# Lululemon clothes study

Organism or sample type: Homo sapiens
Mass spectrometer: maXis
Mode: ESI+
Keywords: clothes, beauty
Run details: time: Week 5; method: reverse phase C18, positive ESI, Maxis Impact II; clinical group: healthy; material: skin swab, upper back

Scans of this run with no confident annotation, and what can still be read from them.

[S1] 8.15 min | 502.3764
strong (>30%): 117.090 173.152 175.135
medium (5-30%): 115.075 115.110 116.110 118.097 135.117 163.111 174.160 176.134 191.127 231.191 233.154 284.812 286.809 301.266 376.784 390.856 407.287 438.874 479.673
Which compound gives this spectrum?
Small ions: 174.160 C8H20N3O+, 118.097 C4H12N3O+.

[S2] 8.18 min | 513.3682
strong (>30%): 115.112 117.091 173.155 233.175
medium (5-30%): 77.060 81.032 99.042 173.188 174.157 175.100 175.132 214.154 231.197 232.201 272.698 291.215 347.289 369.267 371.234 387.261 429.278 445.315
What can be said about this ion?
Small ions: 173.188 C11H25O+, 77.060 C3H9O2+. Formula candidates: C31H49N2O4+ (87% of fragment height).

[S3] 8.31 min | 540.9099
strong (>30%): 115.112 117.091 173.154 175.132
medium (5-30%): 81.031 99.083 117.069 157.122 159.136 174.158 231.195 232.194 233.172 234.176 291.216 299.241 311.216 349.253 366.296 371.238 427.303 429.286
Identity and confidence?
No confident match or formula.

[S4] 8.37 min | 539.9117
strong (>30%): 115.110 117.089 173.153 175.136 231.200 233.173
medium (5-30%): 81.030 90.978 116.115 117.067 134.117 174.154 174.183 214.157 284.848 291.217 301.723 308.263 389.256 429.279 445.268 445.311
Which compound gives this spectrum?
Small ions: 174.183 C10H24NO+, 134.117 C6H16NO2+.

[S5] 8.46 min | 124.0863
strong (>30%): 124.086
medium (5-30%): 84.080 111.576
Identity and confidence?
Composition C6H10N3+; not identified further. A better scan would help confirm this.

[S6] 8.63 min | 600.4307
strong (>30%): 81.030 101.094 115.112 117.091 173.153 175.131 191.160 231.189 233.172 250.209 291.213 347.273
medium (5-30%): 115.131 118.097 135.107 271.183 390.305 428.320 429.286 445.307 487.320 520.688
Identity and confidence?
Small ions: 118.097 C4H12N3O+.

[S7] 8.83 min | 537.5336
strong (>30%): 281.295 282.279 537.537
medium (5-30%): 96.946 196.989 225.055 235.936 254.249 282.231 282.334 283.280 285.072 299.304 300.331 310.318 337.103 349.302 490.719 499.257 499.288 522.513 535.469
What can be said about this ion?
Composition C34H69N2O2+; not identified further. A better scan would help confirm this.

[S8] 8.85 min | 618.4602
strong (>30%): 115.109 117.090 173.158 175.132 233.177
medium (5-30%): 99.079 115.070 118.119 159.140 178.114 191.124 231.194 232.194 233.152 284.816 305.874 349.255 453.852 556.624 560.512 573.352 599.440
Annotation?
Unknown.

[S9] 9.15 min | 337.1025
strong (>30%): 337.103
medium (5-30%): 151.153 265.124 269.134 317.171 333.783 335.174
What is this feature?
Best ion formula, uncertain: C18H18NaO5+. Another ion of the same compound would help confirm this.

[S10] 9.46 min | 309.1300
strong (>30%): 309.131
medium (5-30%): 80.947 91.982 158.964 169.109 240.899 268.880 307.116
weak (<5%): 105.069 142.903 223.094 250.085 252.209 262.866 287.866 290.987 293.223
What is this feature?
Best ion formula, uncertain: C14H22NaO6+. Another ion of the same compound would help confirm this.

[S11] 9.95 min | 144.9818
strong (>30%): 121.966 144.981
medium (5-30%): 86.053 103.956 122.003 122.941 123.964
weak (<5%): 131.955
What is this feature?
Reads as inorganic or metal-containing ion.

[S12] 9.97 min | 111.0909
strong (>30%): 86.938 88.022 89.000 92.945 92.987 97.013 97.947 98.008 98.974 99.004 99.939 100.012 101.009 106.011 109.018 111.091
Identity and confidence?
Best ion formula, uncertain: C6H11N2+. A better scan would help confirm this. Much of the strong signal is not assigned to this ion.

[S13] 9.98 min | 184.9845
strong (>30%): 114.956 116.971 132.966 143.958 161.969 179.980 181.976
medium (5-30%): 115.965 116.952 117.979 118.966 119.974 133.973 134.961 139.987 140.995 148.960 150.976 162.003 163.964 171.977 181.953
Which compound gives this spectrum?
Reads as inorganic or metal-containing ion.
